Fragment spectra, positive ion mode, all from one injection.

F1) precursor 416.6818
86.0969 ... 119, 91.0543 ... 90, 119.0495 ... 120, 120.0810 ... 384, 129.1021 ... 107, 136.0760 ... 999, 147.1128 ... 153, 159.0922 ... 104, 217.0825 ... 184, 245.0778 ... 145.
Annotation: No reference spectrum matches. Formula: undetermined. Fragments with one fitting formula: 159.0922 C10H11N2+, 91.0543 C7H7+, 86.0969 C5H12N+. Elutes at 184 s.

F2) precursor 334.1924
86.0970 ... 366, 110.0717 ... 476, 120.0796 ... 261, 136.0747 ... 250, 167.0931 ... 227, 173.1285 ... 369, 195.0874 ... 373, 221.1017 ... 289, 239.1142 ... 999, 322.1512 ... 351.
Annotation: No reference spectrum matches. Formula: undetermined. Fragments with one fitting formula: 86.0970 C5H12N+. Commonly read as 86.0970 (leucine or isoleucine immonium), though other structures fit. Elutes at 186 s.

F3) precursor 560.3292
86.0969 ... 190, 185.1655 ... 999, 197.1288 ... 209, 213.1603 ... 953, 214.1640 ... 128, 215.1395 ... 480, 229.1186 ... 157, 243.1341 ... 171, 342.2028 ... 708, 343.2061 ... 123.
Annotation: Tentatively CCC(C)C(NC(=O)C(NC(=O)C(CC(C)C)NC(=O)C(N)CCC(=O)O)C(C)C)C(=O)NC(CO)C(=O)O or a related isomer (C25H45N5O9, [M+H]+). Confidence 0.52. Elutes at 178 s.
Annotated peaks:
  86.0969 = C5H12N+
  185.1655 = C10H21N2O+
  197.1288 = C10H17N2O2+
  213.1603 = C11H21N2O2+
  215.1395 = C10H19N2O3+
  229.1186 = C10H17N2O4+
  243.1341 = C11H19N2O4+
  342.2028 = C16H28N3O5+

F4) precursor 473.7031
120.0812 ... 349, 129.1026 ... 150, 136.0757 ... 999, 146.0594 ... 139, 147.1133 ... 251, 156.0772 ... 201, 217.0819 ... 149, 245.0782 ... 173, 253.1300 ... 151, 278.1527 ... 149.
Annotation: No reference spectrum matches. Formula: undetermined. Elutes at 194 s.

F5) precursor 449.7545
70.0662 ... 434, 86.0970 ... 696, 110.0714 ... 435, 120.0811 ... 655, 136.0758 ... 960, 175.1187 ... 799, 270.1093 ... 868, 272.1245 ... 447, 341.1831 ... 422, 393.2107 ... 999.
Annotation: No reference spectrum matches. Formula: undetermined. Fragments with one fitting formula: 86.0970 C5H12N+. Commonly read as 86.0970 (leucine or isoleucine immonium), though other structures fit. Elutes at 189 s.

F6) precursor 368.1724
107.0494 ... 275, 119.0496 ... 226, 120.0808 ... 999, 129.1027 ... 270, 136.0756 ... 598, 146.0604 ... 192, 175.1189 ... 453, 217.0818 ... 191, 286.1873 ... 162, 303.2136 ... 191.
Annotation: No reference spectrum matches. Formula: undetermined. Fragments with one fitting formula: 107.0494 C7H7O+. Elutes at 205 s.

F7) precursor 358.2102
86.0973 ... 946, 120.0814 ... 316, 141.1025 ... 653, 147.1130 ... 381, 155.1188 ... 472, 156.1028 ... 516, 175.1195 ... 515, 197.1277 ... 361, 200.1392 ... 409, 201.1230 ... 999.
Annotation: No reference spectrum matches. Formula: undetermined. Fragments with one fitting formula: 156.1028 C8H14NO2+, 155.1188 C8H15N2O+, 141.1025 C7H13N2O+, 86.0973 C5H12N+. Commonly read as 86.0973 (leucine or isoleucine immonium), though other structures fit. Elutes at 174 s.

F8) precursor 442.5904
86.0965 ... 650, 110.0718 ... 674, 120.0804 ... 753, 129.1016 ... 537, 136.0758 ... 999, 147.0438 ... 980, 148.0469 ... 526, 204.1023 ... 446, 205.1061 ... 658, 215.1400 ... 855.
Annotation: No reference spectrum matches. Formula: undetermined. Fragments with one fitting formula: 86.0965 C5H12N+. Commonly read as 86.0965 (leucine or isoleucine immonium), though other structures fit. Elutes at 203 s.

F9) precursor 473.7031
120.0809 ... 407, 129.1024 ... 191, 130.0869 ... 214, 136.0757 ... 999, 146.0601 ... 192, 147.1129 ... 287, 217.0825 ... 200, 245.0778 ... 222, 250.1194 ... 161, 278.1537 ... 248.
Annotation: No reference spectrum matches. Formula: undetermined. Fragments with one fitting formula: 130.0869 C6H12NO2+. Elutes at 197 s.

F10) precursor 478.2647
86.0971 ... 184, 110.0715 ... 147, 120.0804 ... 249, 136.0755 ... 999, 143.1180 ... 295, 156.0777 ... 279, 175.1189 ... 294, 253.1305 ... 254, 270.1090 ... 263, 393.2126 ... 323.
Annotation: C21H37N5NaO6+; most likely C21H37N5O6 as [M+Na]+. No structure assigned. This ion alone may not settle the call. Confidence 0.82. Elutes at 197 s.
Annotated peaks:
  86.0971 = C5H12N+
  110.0715 = C5H8N3+
  143.1180 = C7H15N2O+

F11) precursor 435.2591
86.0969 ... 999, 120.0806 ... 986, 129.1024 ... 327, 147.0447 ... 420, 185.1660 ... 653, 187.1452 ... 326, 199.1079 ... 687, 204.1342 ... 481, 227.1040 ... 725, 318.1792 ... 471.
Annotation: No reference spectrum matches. Formula: undetermined. Fragments with one fitting formula: 86.0969 C5H12N+. Commonly read as 86.0969 (leucine or isoleucine immonium), though other structures fit. Elutes at 190 s.

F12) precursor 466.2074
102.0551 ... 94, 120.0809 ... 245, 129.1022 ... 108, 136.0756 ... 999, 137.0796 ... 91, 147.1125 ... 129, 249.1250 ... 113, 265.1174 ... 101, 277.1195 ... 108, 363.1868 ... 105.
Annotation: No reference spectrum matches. Formula: undetermined. Fragments with one fitting formula: 102.0551 C4H8NO2+. Elutes at 168 s.

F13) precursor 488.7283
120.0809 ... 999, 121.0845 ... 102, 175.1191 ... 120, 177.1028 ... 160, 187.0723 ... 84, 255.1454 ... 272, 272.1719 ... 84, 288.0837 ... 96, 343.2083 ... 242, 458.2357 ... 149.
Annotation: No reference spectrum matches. Formula: undetermined. Elutes at 164 s.

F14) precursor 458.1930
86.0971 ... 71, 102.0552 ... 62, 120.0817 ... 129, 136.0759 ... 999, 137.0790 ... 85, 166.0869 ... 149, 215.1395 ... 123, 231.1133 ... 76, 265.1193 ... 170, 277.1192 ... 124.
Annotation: Tentatively Tyr-Glu-Phe, NC(Cc1ccc(O)cc1)C(=O)NC(CCC(=O)O)C(=O)NC(Cc1ccccc1)C(=O)O or a related isomer (C23H27N3O7, [M+H]+). Confidence 0.63. Elutes at 187 s.
Structure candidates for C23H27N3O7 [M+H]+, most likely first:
  Tyr-Glu-Phe, NC(Cc1ccc(O)cc1)C(=O)NC(CCC(=O)O)C(=O)NC(Cc1ccccc1)C(=O)O, p=0.63
  Tyr-Phe-Glu, NC(Cc1ccc(O)cc1)C(=O)NC(Cc1ccccc1)C(=O)NC(CCC(=O)O)C(=O)O, p=0.04
  not listed, p=0.33
Annotated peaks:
  86.0971 = C5H12N+
  102.0552 = C4H8NO2+
  166.0869 = C9H12NO2+
  215.1395 = C10H19N2O3+
  231.1133 = C13H15N2O2+
  265.1193 = C13H17N2O4+
  277.1192 = C14H17N2O4+

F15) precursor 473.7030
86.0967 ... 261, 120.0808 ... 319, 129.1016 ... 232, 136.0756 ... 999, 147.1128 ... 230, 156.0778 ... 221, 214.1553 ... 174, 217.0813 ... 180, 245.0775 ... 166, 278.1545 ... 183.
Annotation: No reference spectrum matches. Formula: undetermined. Fragments with one fitting formula: 86.0967 C5H12N+. Commonly read as 86.0967 (leucine or isoleucine immonium), though other structures fit. Elutes at 192 s.

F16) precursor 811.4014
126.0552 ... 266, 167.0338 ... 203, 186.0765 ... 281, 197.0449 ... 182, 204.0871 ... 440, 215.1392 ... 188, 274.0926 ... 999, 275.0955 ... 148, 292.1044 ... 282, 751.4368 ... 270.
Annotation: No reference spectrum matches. Formula: undetermined. Fragments with one fitting formula: 126.0552 C6H8NO2+. Elutes at 188 s.

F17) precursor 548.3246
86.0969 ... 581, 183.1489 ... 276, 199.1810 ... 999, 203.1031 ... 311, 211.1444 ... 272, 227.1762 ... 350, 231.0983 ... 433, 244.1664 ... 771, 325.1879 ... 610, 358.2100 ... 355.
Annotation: Ion formula probably C27H50NO8S+. This spectrum alone may not be enough to confirm it. Some main peaks are unassigned, so the spectrum may be mixed. Elutes at 204 s.

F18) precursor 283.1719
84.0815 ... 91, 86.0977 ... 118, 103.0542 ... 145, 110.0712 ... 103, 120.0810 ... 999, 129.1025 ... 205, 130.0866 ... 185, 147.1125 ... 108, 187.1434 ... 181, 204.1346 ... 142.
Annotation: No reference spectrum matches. Formula: undetermined. Elutes at 176 s.

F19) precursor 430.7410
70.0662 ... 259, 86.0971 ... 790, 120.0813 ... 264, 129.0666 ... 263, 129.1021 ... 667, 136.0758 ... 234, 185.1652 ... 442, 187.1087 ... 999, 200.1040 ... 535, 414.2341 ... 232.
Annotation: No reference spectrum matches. Formula: undetermined. Fragments with one fitting formula: 86.0971 C5H12N+. Commonly read as 86.0971 (leucine or isoleucine immonium), though other structures fit. Elutes at 195 s.

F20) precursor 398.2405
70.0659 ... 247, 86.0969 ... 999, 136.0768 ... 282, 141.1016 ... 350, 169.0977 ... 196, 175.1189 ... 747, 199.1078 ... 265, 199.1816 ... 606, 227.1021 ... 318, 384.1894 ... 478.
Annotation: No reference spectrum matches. Formula: undetermined. Fragments with one fitting formula: 86.0969 C5H12N+, 70.0659 C4H8N+. Commonly read as 86.0969 (leucine or isoleucine immonium), 70.0659 (proline immonium), though other structures fit. Elutes at 172 s.

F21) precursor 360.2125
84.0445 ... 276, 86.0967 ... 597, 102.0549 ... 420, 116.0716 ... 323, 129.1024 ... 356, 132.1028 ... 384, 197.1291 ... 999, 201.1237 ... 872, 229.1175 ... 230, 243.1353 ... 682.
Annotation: Tentatively Glu-Leu-Val, CC(C)CC(NC(=O)C(N)CCC(=O)O)C(=O)NC(C(=O)O)C(C)C or a related isomer (C16H29N3O6, [M+H]+). Confidence 0.51. Elutes at 163 s.
Structure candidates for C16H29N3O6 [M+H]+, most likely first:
  Val-Glu-Leu, CC(C)CC(NC(=O)C(CCC(=O)O)NC(=O)C(N)C(C)C)C(=O)O, p=0.11
  Glu-Leu-Val, CC(C)CC(NC(=O)C(N)CCC(=O)O)C(=O)NC(C(=O)O)C(C)C, p=0.06
  Val-Glu-Ile, CCC(C)C(NC(=O)C(CCC(=O)O)NC(=O)C(N)C(C)C)C(=O)O, p=0.06
  Glu-Val-Leu, CC(C)CC(NC(=O)C(NC(=O)C(N)CCC(=O)O)C(C)C)C(=O)O, p=0.04
  Glu-Ile-Val, CCC(C)C(NC(=O)C(N)CCC(=O)O)C(=O)NC(C(=O)O)C(C)C, p=0.03
  not listed, p=0.70
Annotated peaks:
  84.0445 = C4H6NO+
  86.0967 = C5H12N+
  102.0549 = C4H8NO2+
  116.0716 = C5H10NO2+
  132.1028 = C6H14NO2+
  197.1291 = C10H17N2O2+
  201.1237 = C9H17N2O3+
  229.1175 = C10H17N2O4+
  243.1353 = C11H19N2O4+

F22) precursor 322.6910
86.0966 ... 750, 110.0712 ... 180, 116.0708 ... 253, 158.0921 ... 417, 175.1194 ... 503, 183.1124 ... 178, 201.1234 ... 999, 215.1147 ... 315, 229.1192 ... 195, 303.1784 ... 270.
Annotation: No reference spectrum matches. Formula: undetermined. Fragments with one fitting formula: 116.0708 C5H10NO2+, 110.0712 C5H8N3+, 86.0966 C5H12N+. Commonly read as 110.0712 (histidine immonium), 86.0966 (leucine or isoleucine immonium), though other structures fit. Elutes at 173 s.

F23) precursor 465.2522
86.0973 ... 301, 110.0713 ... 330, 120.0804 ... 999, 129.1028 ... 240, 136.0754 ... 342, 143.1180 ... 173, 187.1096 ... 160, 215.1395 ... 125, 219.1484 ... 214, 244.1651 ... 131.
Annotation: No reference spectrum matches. Formula: undetermined. Fragments with one fitting formula: 110.0713 C5H8N3+, 86.0973 C5H12N+. Commonly read as 110.0713 (histidine immonium), 86.0973 (leucine or isoleucine immonium), though other structures fit. Elutes at 196 s.

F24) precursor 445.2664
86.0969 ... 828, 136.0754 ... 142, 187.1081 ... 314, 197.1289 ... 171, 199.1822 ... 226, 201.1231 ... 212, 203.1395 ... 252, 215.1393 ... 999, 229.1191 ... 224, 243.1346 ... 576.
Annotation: C20H37N4O7+; most likely C20H36N4O7 as [M+H]+. No structure assigned. Confidence 0.83. Elutes at 182 s.
Annotated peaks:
  86.0969 = C5H12N+
  187.1081 = C8H15N2O3+
  197.1289 = C10H17N2O2+
  201.1231 = C9H17N2O3+
  203.1395 = C9H19N2O3+
  215.1393 = C10H19N2O3+
  229.1191 = C10H17N2O4+
  243.1346 = C11H19N2O4+

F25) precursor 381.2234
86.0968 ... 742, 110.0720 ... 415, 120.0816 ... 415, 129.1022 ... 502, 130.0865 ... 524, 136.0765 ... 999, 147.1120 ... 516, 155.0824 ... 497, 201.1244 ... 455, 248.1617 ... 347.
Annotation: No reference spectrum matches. Formula candidates: C16H33N2O8+ (score 0.13, explains 71%). Fragments with one fitting formula: 130.0865 C6H12NO2+, 86.0968 C5H12N+. Commonly read as 86.0968 (leucine or isoleucine immonium), though other structures fit. Elutes at 168 s.

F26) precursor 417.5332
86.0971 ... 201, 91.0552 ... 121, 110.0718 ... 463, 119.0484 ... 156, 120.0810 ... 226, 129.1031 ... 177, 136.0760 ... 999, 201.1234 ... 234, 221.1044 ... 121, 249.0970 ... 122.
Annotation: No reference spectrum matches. Formula: undetermined. Fragments with one fitting formula: 91.0552 C7H7+, 86.0971 C5H12N+. Elutes at 196 s.

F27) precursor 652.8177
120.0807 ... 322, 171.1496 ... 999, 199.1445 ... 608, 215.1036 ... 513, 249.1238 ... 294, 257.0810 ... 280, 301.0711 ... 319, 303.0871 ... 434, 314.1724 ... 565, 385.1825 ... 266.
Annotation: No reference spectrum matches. Formula: undetermined. Fragments with one fitting formula: 171.1496 C9H19N2O+. Elutes at 202 s.

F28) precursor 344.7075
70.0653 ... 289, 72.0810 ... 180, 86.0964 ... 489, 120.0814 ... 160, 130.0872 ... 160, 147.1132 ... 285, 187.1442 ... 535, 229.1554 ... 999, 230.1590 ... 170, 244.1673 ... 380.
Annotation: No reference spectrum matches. Formula: undetermined. Fragments with one fitting formula: 130.0872 C6H12NO2+, 86.0964 C5H12N+, 72.0810 C4H10N+, 70.0653 C4H8N+. Commonly read as 86.0964 (leucine or isoleucine immonium), 70.0653 (proline immonium), though other structures fit. Elutes at 184 s.

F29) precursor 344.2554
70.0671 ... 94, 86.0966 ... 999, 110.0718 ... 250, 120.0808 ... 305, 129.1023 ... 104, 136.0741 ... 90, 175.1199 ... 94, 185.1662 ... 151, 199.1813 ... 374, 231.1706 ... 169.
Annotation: Tentatively Leu-Ile-Val, CCC(C)C(NC(=O)C(N)CC(C)C)C(=O)NC(C(=O)O)C(C)C or a related isomer (C17H33N3O4, [M+H]+). Confidence 0.51. Elutes at 198 s.
Annotated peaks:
  86.0966 = C5H12N+
  110.0718 = C5H8N3+
  199.1813 = C11H23N2O+
  231.1706 = C11H23N2O3+

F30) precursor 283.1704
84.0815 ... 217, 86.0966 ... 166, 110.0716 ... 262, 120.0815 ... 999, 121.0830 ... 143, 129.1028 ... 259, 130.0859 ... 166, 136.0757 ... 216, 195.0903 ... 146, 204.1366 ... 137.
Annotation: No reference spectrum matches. Formula: undetermined. Fragments with one fitting formula: 86.0966 C5H12N+, 84.0815 C5H10N+. Commonly read as 86.0966 (leucine or isoleucine immonium), 84.0815 (lysine or pipecolate immonium), though other structures fit. Elutes at 163 s.

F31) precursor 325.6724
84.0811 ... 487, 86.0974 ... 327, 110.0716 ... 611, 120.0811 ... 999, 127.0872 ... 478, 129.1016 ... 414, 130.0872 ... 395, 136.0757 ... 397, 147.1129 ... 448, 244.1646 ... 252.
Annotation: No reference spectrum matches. Formula: undetermined. Fragments with one fitting formula: 86.0974 C5H12N+, 84.0811 C5H10N+. Commonly read as 86.0974 (leucine or isoleucine immonium), 84.0811 (lysine or pipecolate immonium), though other structures fit. Elutes at 185 s.

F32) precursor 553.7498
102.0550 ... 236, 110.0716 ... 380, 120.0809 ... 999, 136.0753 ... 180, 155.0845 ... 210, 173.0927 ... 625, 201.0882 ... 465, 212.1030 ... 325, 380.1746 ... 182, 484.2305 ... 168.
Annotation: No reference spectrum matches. Formula: undetermined. Fragments with one fitting formula: 102.0550 C4H8NO2+. Elutes at 180 s.

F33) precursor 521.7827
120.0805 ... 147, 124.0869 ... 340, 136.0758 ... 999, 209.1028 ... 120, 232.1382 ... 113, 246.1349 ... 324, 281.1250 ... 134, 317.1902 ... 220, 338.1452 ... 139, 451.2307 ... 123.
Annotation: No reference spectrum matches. Formula: undetermined. Fragments with one fitting formula: 124.0869 C6H10N3+. Elutes at 207 s.

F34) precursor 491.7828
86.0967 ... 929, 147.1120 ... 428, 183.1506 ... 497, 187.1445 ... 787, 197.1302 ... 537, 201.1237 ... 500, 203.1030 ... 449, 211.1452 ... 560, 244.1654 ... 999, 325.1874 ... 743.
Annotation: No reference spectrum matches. Formula: undetermined. Fragments with one fitting formula: 86.0967 C5H12N+. Commonly read as 86.0967 (leucine or isoleucine immonium), though other structures fit. Elutes at 176 s.

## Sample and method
Source: Mus musculus
Mass spectrometer: impact
Sample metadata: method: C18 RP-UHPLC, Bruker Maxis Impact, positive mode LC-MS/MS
Tags: GNPS, Metabolomics, mus musculus
Accession: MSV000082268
